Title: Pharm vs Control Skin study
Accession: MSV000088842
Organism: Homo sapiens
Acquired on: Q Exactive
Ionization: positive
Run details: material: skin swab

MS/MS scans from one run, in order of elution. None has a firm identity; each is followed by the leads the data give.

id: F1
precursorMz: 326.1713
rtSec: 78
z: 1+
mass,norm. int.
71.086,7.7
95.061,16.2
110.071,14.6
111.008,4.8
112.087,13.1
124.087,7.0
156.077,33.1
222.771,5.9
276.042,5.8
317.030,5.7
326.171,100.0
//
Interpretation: Best ion formula, uncertain: C15H24N3O5+.
Candidates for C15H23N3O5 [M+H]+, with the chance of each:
O=C(O)CCCCCCCC(=O)NC(Cc1cnc[nH]1)C(=O)O (in silico) 0.19
not listed 0.81
Peak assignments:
m/z 326.171 precursor
m/z 156.077 C6H10N3O2+ (loss of C9H14O3)
m/z 124.087 C6H10N3+
m/z 112.087 C5H10N3+
m/z 111.008 C5H3O3+
m/z 110.071 C5H8N3+
m/z 95.061 C5H7N2+
m/z 71.086 C5H11+

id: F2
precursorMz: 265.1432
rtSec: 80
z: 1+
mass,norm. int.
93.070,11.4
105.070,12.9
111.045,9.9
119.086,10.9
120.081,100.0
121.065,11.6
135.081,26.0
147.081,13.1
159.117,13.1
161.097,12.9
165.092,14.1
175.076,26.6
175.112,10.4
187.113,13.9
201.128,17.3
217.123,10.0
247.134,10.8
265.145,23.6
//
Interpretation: Neutral losses: CH2O2 + H2O to 201.128, C6H10O4 to 119.086. Small ions: 159.117 C12H15+, 135.081 C9H11O+, 121.065 C8H9O+, 120.081 C8H10N+, 119.086 C9H11+, 105.070 C8H9+, 93.070 C7H9+. No confident formula. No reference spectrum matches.

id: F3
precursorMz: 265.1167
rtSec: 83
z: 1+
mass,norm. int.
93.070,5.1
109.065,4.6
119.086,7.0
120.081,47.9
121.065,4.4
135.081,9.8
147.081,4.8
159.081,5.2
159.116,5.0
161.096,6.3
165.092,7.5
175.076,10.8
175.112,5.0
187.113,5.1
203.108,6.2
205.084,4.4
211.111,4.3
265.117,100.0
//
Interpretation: Small ions: 165.092 C10H13O2+, 161.096 C11H13O+, 135.081 C9H11O+, 121.065 C8H9O+, 120.081 C8H10N+, 119.086 C9H11+, 109.065 C7H9O+, 93.070 C7H9+. No confident formula. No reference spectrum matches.

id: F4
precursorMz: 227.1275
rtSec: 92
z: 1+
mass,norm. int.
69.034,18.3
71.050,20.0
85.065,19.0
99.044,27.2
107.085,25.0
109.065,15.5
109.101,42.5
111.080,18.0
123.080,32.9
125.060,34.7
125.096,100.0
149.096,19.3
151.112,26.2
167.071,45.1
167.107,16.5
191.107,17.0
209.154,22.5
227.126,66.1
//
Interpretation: Neutral losses: 2 H2O to 191.107, C2H4O2 to 167.107. Small ions: 167.107 C10H15O2+, 167.071 C9H11O3+, 151.112 C10H15O+, 149.096 C10H13O+, 125.096 C8H13O+, 125.060 C7H9O2+, 123.080 C8H11O+, 111.080 C7H11O+, 109.101 C8H13+, 109.065 C7H9O+, 107.085 C8H11+, 99.044 C5H7O2+, 85.065 C5H9O+, 71.050 C4H7O+, 69.034 C4H5O+. Candidate ion formulas, none certain: C12H19O4+ (95% of fragment height). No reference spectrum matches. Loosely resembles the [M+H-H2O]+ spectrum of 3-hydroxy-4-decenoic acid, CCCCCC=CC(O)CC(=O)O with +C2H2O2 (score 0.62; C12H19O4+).

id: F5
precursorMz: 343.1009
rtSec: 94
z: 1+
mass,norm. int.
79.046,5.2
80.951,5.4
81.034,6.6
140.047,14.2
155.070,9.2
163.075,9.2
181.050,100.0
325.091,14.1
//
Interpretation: Neutral losses: H2O to 325.091. Small ions: 81.034 C5H5O+. Candidate ion formulas, none certain: C9H20N4O8P+ (85% of fragment height). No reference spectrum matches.

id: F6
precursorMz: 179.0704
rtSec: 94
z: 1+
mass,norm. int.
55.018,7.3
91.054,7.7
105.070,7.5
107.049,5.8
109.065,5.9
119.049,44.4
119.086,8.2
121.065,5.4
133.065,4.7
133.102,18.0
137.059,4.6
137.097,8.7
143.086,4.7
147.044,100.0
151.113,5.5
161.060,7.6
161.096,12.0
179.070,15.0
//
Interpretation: Tentatively Methyl 4-hydroxycinnamate, COC(=O)C=Cc1ccc(O)cc1 or a related isomer (C10H10O3, [M+H]+).
Candidates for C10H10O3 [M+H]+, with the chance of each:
Methyl 4-hydroxycinnamate, COC(=O)C=Cc1ccc(O)cc1 0.39
Coniferyl aldehyde, COc1cc(C=CC=O)ccc1O 0.07
not listed 0.54
Peak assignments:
m/z 179.070 precursor
m/z 161.060 C10H9O2+ (loss of H2O)
m/z 147.044 C9H7O2+ (loss of CH4O)
m/z 137.059 C8H9O2+ (loss of C2H2O)
m/z 133.065 C9H9O+ (loss of CH2O2)
m/z 121.065 C8H9O+ (loss of C2H2O2)
m/z 119.049 C8H7O+ (loss of C2H4O2)
m/z 109.065 C7H9O+ (loss of C3H2O2)
m/z 107.049 C7H7O+ (loss of C3H4O2)
m/z 105.070 C8H9+ (loss of C2H2O3)
m/z 91.054 C7H7+ (loss of C3H4O3)
m/z 55.018 C3H3O+ (loss of C7H8O2)

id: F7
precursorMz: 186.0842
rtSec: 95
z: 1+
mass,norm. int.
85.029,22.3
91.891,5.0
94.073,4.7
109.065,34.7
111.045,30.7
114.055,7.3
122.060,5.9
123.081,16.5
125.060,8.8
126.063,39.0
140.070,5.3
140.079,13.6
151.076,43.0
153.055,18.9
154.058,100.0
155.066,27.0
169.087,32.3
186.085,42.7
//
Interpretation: Ion formula C9H13O4+; adduct and structure open. What was isolated is the M+1 isotope of that ion.

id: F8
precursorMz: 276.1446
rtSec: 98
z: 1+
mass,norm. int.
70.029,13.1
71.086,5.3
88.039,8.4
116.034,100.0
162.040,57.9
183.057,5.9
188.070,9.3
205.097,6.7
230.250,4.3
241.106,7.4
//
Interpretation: C12H22NO6+; most likely C12H21NO6 as [M+H]+. No structure assigned.
Peak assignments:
m/z 188.070 C11H10NO2+ (loss of CH12O4)
m/z 162.040 C5H8NO5+ (loss of C7H14O)
m/z 116.034 C4H6NO3+ (loss of C8H16O3)
m/z 88.039 C3H6NO2+ (loss of C9H16O4)
m/z 71.086 C5H11+
m/z 70.029 C3H4NO+

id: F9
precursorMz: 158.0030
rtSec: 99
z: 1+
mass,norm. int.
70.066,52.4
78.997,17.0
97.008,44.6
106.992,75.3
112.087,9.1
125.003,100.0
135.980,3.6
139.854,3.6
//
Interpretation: No confident formula. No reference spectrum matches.

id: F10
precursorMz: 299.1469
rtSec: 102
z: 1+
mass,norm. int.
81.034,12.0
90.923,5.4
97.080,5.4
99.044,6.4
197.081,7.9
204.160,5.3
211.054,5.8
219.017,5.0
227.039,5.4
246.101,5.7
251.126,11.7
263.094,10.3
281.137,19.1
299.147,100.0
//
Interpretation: C13H24NaO6+; most likely C13H24O6 as [M+Na]+. No structure assigned. This scan alone may not settle the call.
Peak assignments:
m/z 299.147 precursor
m/z 281.137 C13H22NaO5+ (loss of H2O)
m/z 251.126 C12H20NaO4+ (loss of CH4O2)
m/z 197.081 C10H13O4+ (loss of C3H11NaO2)
m/z 99.044 C5H7O2+
m/z 81.034 C5H5O+

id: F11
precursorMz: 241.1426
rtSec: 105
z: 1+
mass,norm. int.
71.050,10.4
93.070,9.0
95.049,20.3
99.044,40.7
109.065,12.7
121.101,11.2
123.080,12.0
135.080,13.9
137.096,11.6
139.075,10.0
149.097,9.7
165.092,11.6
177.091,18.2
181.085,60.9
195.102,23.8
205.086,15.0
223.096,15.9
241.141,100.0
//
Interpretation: Neutral losses: C2H6O to 195.102. Small ions: 149.097 C10H13O+, 139.075 C8H11O2+, 137.096 C9H13O+, 135.080 C9H11O+, 123.080 C8H11O+, 121.101 C9H13+, 109.065 C7H9O+, 99.044 C5H7O2+, 95.049 C6H7O+, 93.070 C7H9+, 71.050 C4H7O+. No confident formula. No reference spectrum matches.

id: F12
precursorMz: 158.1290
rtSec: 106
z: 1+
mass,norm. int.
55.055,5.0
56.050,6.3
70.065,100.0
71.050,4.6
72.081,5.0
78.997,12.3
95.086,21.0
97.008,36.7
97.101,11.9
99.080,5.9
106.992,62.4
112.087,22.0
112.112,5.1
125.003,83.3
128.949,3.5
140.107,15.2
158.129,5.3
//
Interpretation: Best ion formula, uncertain: C7H16N3O+. Much of the strong signal is not assigned to this ion.

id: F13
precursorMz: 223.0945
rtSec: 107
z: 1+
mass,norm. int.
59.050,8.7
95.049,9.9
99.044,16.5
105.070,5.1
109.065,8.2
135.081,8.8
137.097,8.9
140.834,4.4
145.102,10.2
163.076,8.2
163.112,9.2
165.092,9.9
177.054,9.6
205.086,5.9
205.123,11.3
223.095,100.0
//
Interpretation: C10H16NaO4+; most likely C10H16O4 as [M+Na]+. No structure assigned. This scan alone may not settle the call.
Peak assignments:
m/z 223.095 precursor
m/z 163.076 C10H11O2+ (loss of H5NaO2)
m/z 137.097 C9H13O+ (loss of CH3NaO3)
m/z 135.081 C9H11O+ (loss of CH5NaO3)
m/z 109.065 C7H9O+ (loss of C3H7NaO3)
m/z 105.070 C8H9+ (loss of C2H7NaO4)
m/z 99.044 C5H7O2+ (loss of C5H9NaO2)
m/z 95.049 C6H7O+ (loss of C4H9NaO3)
m/z 59.050 C3H7O+ (loss of C7H9NaO3)

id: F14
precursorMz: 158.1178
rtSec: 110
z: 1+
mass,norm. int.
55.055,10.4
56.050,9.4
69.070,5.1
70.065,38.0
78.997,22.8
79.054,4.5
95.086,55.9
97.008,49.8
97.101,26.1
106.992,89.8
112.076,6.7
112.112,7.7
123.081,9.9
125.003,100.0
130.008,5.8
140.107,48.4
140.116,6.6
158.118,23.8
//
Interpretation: Ion formula C8H16NO2+; adduct and structure open. Much of the strong signal is not assigned to this ion.

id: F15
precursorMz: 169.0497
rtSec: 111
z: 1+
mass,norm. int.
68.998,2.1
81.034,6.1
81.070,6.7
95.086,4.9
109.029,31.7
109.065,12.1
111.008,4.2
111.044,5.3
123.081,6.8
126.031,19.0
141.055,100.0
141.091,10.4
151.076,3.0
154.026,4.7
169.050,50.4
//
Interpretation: C8H9O4+; most likely C8H8O4 as [M+H]+. No structure assigned.
Candidates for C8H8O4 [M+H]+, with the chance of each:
2,6-Dimethoxyquinone, COC1=CC(=O)C=C(OC)C1=O 0.30
2,5-Dimethoxy-1,4-benzoquinone, COC1=CC(=O)C(OC)=CC1=O 0.17
4,5-dimethoxycyclohexa-3,5-diene-1,2-dione, COC1=CC(=O)C(=O)C=C1OC 0.09
3,5-dimethoxycyclohexa-3,5-diene-1,2-dione, COC1=CC(=O)C(=O)C(OC)=C1 0.05
not listed 0.39
Peak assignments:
m/z 169.050 precursor
m/z 141.055 C7H9O3+ (loss of CO)
m/z 126.031 C6H6O3+•
m/z 111.044 C6H7O2+ (loss of C2H2O2)
m/z 111.008 C5H3O3+ (loss of C3H6O)
m/z 109.029 C6H5O2+ (loss of C2H4O2)
m/z 81.070 C6H9+ (loss of C2O4)
m/z 81.034 C5H5O+ (loss of C3H4O3)

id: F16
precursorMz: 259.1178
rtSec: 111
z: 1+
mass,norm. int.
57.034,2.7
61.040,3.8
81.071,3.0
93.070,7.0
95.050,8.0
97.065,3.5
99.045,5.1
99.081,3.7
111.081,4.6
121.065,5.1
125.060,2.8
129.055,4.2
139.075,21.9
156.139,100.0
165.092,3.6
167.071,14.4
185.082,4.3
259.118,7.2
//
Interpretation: Ion formula C12H19O6+; adduct and structure open. Another ion of the same compound would help confirm this. Much of the strong signal is not assigned to this ion.

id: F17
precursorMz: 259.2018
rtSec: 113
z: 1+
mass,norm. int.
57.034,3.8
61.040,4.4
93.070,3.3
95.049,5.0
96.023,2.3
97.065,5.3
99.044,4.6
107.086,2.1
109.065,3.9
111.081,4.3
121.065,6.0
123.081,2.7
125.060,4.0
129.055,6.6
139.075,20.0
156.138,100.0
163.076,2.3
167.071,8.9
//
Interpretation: Tentatively 2-[3-(hexanoylamino)propyl-dimethylazaniumyl]acetate, CCCCCC(=O)NCCC[N+](C)(C)CC(=O)[O-] (C13H26N2O3, [M+H]+).
Candidates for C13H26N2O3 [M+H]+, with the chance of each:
2-[3-(hexanoylamino)propyl-dimethylazaniumyl]acetate, CCCCCC(=O)NCCC[N+](C)(C)CC(=O)[O-] 0.54
not listed 0.46
Peak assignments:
m/z 156.138 C9H18NO+ (loss of C4H9NO2)
m/z 139.075 C8H11O2+ (loss of C5H16N2O)
m/z 129.055 C6H9O3+ (loss of C7H18N2)
m/z 121.065 C8H9O+ (loss of C5H18N2O2)
m/z 111.081 C7H11O+ (loss of C6H16N2O2)
m/z 99.044 C5H7O2+ (loss of C8H20N2O)
m/z 97.065 C6H9O+ (loss of C7H18N2O2)
m/z 95.049 C6H7O+ (loss of C7H20N2O2)

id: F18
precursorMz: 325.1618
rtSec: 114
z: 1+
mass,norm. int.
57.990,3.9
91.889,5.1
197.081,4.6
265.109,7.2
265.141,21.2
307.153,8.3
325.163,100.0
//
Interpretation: Best ion formula, uncertain: C15H26NaO6+. This scan alone may not settle the call.
Peak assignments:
m/z 325.163 precursor
m/z 265.141 C13H22NaO4+ (loss of C2H4O2)
m/z 197.081 C10H13O4+ (loss of C5H13NaO2)

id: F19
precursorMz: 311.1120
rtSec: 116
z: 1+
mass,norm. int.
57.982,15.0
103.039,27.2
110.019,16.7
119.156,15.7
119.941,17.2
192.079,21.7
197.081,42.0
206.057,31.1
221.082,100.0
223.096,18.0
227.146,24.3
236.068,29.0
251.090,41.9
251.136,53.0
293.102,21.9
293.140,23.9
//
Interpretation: Best ion formula, uncertain: C15H19O7+. This scan alone may not settle the call.
Peak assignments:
m/z 293.102 C15H17O6+ (loss of H2O)
m/z 236.068 C12H12O5+•
m/z 223.096 C12H15O4+ (loss of C3H4O3)
m/z 221.082 C12H13O4+ (loss of C3H6O3)
m/z 206.057 C11H10O4+•
m/z 197.081 C10H13O4+ (loss of C5H6O3)
m/z 192.079 C11H12O3+•
m/z 103.039 C4H7O3+

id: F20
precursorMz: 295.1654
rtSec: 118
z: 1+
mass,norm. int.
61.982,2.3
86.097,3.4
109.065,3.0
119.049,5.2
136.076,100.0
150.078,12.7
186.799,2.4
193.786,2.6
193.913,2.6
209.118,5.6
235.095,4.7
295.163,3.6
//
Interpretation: C15H23N2O4+; most likely C15H22N2O4 as [M+H]+. No structure assigned.
Candidates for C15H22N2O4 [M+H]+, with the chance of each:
H-Tyr-Ile-OH, CCC(C)C(NC(=O)C(N)Cc1ccc(O)cc1)C(=O)O 0.23
H-Tyr-Leu-OH, CC(C)CC(NC(=O)C(N)Cc1ccc(O)cc1)C(=O)O 0.12
not listed 0.65
Peak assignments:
m/z 295.163 precursor
m/z 209.118 C12H17O3+ (loss of C3H6N2O)
m/z 136.076 C8H10NO+ (loss of C7H13NO3)
m/z 119.049 C8H7O+ (loss of C7H16N2O3)

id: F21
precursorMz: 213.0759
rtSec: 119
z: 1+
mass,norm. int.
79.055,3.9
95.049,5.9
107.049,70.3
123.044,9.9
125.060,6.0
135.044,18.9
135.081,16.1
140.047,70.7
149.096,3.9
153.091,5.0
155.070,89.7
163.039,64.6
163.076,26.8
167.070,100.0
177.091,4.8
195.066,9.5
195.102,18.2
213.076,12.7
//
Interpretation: Tentatively Danielone, COc1cc(C(=O)CO)cc(OC)c1O (C10H12O5, [M+H]+).
Candidates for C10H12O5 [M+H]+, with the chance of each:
Danielone, COc1cc(C(=O)CO)cc(OC)c1O 0.67
not listed 0.33
Peak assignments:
m/z 213.076 precursor
m/z 195.066 C10H11O4+ (loss of H2O)
m/z 167.070 C9H11O3+ (loss of CH2O2)
m/z 163.039 C9H7O3+ (loss of CH6O2)
m/z 155.070 C8H11O3+ (loss of C2H2O2)
m/z 140.047 C7H8O3+•
m/z 135.081 C9H11O+ (loss of CH2O4)
m/z 135.044 C8H7O2+ (loss of C2H6O3)
m/z 125.060 C7H9O2+ (loss of C3H4O3)
m/z 123.044 C7H7O2+ (loss of C3H6O3)
m/z 107.049 C7H7O+ (loss of C3H6O4)
m/z 95.049 C6H7O+ (loss of C4H6O4)

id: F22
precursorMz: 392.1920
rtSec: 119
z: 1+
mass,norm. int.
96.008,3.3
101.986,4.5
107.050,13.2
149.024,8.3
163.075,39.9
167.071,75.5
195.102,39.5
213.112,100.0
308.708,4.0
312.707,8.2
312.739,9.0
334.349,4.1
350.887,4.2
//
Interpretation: Tentatively Dihydrosyringin, COc1cc(CCCO)cc(OC)c1OC1OC(CO)C(O)C(O)C1O or a related isomer (C17H26O9, [M+NH4]+). Class: Organooxygen compounds.
Candidates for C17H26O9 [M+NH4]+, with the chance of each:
Dihydrosyringin, COc1cc(CCCO)cc(OC)c1OC1OC(CO)C(O)C(O)C1O 0.59
not listed 0.41
Peak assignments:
m/z 213.112 C11H17O4+ (loss of C6H13NO5)
m/z 195.102 C11H15O3+ (loss of C6H15NO6)
m/z 167.071 C9H11O3+
m/z 163.075 C10H11O2+
m/z 149.024 C8H5O3+
m/z 107.050 C7H7O+

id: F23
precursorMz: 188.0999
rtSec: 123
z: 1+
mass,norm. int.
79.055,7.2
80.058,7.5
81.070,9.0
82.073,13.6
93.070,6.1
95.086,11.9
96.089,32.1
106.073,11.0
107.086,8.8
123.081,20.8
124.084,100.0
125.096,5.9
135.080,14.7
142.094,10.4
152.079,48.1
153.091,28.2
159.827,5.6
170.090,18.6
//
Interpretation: Ion formula C9H15O4+; adduct and structure open. What was isolated is the M+1 isotope of that ion.

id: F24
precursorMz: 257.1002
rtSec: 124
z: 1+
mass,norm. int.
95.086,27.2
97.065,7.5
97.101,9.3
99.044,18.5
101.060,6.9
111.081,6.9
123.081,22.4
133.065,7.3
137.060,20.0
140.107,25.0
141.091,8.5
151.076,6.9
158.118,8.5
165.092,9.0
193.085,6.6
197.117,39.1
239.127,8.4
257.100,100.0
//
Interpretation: C10H18NaO6+; most likely C10H18O6 as [M+Na]+. No structure assigned. Another ion of the same compound would help confirm this.
Peak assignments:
m/z 257.100 precursor
m/z 165.092 C10H13O2+ (loss of H5NaO4)
m/z 151.076 C9H11O2+ (loss of CH7NaO4)
m/z 141.091 C8H13O2+ (loss of C2H5NaO4)
m/z 137.060 C8H9O2+ (loss of C2H9NaO4)
m/z 133.065 C9H9O+ (loss of CH9NaO5)
m/z 123.081 C8H11O+ (loss of C2H7NaO5)
m/z 111.081 C7H11O+ (loss of C3H7NaO5)
m/z 101.060 C5H9O2+ (loss of C5H9NaO4)
m/z 99.044 C5H7O2+ (loss of C5H11NaO4)
m/z 97.101 C7H13+ (loss of C3H5NaO6)
m/z 97.065 C6H9O+ (loss of C4H9NaO5)
m/z 95.086 C7H11+ (loss of C3H7NaO6)

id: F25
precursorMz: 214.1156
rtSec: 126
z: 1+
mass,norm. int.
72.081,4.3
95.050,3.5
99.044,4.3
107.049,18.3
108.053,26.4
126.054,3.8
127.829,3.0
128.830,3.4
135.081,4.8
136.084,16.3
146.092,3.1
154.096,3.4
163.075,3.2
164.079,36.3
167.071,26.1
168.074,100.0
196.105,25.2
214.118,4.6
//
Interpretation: Ion formula C11H17O4+; adduct and structure open. What was isolated is the M+1 isotope of that ion.
